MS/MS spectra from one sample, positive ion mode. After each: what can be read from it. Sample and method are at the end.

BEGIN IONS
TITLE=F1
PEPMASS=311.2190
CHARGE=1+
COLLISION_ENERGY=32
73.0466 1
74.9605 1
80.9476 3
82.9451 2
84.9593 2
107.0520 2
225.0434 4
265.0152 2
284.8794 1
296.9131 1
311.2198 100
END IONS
Ion formula probably C16H32NaO4+. A better scan would help confirm this. Observed at 14.7 min.

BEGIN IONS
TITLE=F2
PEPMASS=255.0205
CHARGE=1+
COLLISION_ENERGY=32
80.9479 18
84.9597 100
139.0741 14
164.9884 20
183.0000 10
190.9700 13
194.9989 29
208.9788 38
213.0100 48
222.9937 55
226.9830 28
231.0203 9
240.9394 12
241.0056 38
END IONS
Reads as calcium adduct ion (CaC6H15O6S+). The spectrum may be mixed. Observed at 14.7 min.

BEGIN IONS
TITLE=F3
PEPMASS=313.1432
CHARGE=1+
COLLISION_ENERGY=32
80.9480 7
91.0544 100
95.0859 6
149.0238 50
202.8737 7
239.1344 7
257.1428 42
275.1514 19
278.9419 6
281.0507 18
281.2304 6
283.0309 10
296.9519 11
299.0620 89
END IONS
Fragments with one fitting formula: 95.0859 C7H11+, 91.0544 C7H7+. No confident formula. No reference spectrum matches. The spectrum may be mixed. Observed at 14.7 min.

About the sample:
Species: Homo sapiens
MS platform: Thermo Q Exactive HF-X Orbitrap
Study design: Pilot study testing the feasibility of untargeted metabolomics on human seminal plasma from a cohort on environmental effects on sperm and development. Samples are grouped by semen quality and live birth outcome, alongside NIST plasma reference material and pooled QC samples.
Clinical group: low semen quality
Material: seminal plasma
Birth outcome: Not-live birth
This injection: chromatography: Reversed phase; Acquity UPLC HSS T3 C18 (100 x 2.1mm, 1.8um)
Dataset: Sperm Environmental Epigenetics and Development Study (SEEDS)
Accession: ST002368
